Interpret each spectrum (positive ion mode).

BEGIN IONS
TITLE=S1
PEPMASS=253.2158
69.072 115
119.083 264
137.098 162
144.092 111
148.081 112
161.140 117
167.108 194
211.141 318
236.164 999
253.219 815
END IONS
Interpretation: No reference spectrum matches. Formula: undetermined. Eluted at 39 s.

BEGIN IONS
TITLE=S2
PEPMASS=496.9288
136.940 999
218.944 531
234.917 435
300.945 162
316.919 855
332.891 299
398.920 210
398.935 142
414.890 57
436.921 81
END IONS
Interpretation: Likely inorganic or metal-containing ion. Confidence 0.65. Eluted at 27 s.

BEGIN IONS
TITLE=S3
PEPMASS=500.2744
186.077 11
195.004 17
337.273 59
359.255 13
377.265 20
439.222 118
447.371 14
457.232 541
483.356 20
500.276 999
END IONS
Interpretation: Fragments: 457.232 C21H39NaO7P+, 439.222 C21H37NaO6P+. Tentatively the lipid LPE 18:2 (C23H44NO7P, [M+Na]+). Confidence 0.51. Eluted at 86 s.

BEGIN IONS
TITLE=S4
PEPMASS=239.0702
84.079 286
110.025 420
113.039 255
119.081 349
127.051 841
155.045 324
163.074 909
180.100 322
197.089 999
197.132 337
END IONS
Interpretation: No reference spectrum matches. Formula: undetermined. Small ions: 119.081 C4H11N2O2+, 113.039 C9H5+. Eluted at 62 s.

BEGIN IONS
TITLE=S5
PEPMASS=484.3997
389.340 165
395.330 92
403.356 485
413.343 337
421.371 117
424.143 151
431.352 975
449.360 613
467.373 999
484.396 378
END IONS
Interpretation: Ion formula probably C28H54NO5+. Confidence 0.69. Eluted at 61 s.

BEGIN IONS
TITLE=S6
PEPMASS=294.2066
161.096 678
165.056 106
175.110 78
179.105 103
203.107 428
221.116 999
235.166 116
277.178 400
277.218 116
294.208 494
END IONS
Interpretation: The ion is C17H28NO3+. This scan alone may not settle the call. Eluted at 52 s.

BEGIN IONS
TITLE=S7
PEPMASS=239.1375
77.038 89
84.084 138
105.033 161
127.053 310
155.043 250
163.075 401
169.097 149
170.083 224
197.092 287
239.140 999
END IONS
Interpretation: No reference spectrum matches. Formula: undetermined. Small ions: 169.097 C8H13N2O2+, 77.038 C6H5+. Eluted at 119 s.

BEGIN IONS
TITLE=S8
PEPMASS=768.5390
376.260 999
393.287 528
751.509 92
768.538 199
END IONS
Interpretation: Ion formula probably C42H70N7O6+. This ion alone may not settle the call. Confidence 0.71. Eluted at 35 s.

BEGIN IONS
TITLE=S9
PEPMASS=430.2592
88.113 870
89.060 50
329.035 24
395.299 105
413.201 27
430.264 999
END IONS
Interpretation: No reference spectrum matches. Formula candidates: C25H36NO5+ 0.49. Small ions: 89.060 C4H9O2+, 88.113 C5H14N+. Eluted at 58 s.

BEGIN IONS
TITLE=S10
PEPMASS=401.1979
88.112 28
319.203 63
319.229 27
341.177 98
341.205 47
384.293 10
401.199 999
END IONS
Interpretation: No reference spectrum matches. Formula: undetermined. Precursor loses C2H4O2 to 341.177. Small ions: 88.112 C5H14N+. Eluted at 115 s.

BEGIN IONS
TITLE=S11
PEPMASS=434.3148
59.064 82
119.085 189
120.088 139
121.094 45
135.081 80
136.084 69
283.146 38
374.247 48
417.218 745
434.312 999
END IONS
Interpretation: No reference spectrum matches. Formula: undetermined. Small ions: 135.081 C9H11O+, 119.085 C9H11+. Eluted at 35 s.

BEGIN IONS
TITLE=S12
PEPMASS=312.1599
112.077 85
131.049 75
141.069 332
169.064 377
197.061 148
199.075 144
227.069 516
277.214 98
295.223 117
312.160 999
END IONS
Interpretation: [M+H]+ of C19H21NO3; best candidate, uncertain: Piperettine, O=C(C=CC=CC=Cc1ccc2c(c1)OCO2)N1CCCCC1. Confidence 0.69. Eluted at 45 s.
Possible structures for C19H21NO3 [M+H]+ (probability): Piperettine, O=C(C=CC=CC=Cc1ccc2c(c1)OCO2)N1CCCCC1 (0.69); something else (0.31)

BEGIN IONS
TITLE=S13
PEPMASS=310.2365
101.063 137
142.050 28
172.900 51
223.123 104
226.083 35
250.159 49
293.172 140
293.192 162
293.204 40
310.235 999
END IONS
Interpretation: The ion is C16H33NNaO3+. This ion alone may not settle the call. Eluted at 57 s.

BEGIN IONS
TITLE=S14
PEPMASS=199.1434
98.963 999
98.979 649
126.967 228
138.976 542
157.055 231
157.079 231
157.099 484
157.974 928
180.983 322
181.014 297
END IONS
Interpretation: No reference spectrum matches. Formula: undetermined. Eluted at 62 s.

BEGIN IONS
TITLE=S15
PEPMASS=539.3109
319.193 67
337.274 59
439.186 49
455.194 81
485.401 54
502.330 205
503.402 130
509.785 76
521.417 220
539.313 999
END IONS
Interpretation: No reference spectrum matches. Formula: undetermined. Eluted at 78 s.

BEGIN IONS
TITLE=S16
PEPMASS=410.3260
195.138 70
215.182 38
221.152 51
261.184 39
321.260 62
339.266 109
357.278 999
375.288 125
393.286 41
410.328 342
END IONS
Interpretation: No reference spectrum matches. Formula candidates: C24H44NO4+ 0.34. Precursor loses H2O + NH3 to 375.288. Eluted at 37 s.

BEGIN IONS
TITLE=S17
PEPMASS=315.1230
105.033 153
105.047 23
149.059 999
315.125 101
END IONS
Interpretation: [M+H]+ of C18H18O5, probably Diethylene glycol dibenzoate, O=C(OCCOCCOC(=O)c1ccccc1)c1ccccc1. Confidence 0.89. Eluted at 39 s.
Possible structures for C18H18O5 [M+H]+ (probability): Diethylene glycol dibenzoate, O=C(OCCOCCOC(=O)c1ccccc1)c1ccccc1 (0.89); something else (0.11)

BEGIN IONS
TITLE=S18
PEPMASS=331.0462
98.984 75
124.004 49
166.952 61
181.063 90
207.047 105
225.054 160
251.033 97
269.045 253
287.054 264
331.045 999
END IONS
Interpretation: Probably not a sample metabolite as such: calcium adduct ion, CaC10H15N2O8+. This scan alone may not settle the call. Confidence 0.78. Eluted at 26 s.

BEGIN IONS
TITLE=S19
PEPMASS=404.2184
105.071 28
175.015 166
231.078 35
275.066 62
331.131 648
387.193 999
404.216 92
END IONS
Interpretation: Likely metal adduct ion. Confidence 0.57. Eluted at 39 s.

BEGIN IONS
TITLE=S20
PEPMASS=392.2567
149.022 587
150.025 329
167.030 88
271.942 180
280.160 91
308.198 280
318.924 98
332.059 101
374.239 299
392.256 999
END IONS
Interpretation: The ion is C21H34N3O4+. This scan alone may not settle the call. Eluted at 51 s.

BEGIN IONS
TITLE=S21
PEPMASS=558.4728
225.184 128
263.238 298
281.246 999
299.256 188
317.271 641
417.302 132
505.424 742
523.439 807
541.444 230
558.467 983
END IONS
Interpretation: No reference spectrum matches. Formula: undetermined. Precursor loses NH3 to 541.444. Eluted at 112 s.

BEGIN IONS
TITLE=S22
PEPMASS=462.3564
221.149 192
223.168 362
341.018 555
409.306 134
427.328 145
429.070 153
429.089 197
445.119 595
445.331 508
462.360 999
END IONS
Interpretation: Likely siloxane background ion. Confidence 0.95. Eluted at 71 s.

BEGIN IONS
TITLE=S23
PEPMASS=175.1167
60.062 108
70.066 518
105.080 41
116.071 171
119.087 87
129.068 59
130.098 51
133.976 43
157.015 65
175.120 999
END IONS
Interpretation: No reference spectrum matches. Formula: undetermined. Eluted at 54 s.

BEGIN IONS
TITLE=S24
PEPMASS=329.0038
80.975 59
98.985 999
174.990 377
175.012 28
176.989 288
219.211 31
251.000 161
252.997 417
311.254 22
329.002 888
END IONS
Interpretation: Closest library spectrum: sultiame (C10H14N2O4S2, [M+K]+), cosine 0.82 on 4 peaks; too weak to name it. Formula: undetermined. Eluted at 124 s.

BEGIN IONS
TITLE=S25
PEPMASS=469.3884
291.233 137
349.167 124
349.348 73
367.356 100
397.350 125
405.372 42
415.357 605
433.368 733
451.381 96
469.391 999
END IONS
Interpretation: Likely formula C28H52O5 ([M+H]+, ion C28H53O5+). Confidence 0.87. Eluted at 81 s.

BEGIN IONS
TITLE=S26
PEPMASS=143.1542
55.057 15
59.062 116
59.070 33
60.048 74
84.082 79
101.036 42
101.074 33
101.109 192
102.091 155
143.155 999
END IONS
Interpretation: Ion formula probably C8H19N2+. The call may need more than this one scan. Eluted at 70 s.

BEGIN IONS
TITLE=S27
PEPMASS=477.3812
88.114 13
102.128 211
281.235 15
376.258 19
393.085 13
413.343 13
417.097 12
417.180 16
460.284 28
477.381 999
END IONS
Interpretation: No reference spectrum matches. Formula candidates: C27H49N4O3+ 0.08. Small ions: 102.128 C6H16N+. Eluted at 43 s.

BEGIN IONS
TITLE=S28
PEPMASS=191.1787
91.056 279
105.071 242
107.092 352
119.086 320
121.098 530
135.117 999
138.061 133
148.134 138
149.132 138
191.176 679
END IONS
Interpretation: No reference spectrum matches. Formula: undetermined. Precursor loses C3H6 to 149.132, C4H8 to 135.117. Small ions: 149.132 C11H17+, 135.117 C10H15+, 119.086 C9H11+. Eluted at 49 s.

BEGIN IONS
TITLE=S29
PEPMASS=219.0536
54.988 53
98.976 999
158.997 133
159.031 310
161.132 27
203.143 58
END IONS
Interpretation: Likely metal adduct ion. Confidence 0.60. Eluted at 55 s.

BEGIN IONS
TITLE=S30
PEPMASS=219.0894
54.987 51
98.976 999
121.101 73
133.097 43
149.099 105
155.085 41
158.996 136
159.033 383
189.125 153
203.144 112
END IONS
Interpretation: Likely metal adduct ion. This scan alone may not settle the call. Confidence 0.64. Eluted at 65 s.

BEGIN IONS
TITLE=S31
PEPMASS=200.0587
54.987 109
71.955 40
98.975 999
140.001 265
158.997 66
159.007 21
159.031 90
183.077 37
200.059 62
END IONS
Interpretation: Probably not a sample metabolite as such: calcium adduct ion, CaC7H14NO3+. Confidence 0.58. Eluted at 62 s.

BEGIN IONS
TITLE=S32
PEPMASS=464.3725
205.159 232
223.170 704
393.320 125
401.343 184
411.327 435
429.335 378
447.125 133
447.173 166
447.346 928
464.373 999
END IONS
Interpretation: Assigned ions: 447.346 C28H47O4+, 429.335 C28H45O3+, 411.327 C28H43O2+, 401.343 C27H45O2+, 223.170 C14H23O2+, 205.159 C14H21O+. Likely formula C28H46O4 ([M+NH4]+, ion C28H50NO4+). Confidence 0.76. Eluted at 88 s.

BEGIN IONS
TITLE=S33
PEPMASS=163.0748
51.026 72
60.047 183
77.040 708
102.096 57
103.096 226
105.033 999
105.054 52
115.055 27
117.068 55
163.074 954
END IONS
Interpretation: Ion formula probably C10H11O2+. This scan alone may not settle the call. Eluted at 57 s.

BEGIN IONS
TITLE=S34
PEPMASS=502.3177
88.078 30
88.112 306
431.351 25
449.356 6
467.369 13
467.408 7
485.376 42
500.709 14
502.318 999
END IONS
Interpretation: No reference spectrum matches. Formula candidates: C29H44NO6+ 0.13. Small ions: 88.112 C5H14N+. Eluted at 37 s.

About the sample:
Organism listed for the study: Homo sapiens
Study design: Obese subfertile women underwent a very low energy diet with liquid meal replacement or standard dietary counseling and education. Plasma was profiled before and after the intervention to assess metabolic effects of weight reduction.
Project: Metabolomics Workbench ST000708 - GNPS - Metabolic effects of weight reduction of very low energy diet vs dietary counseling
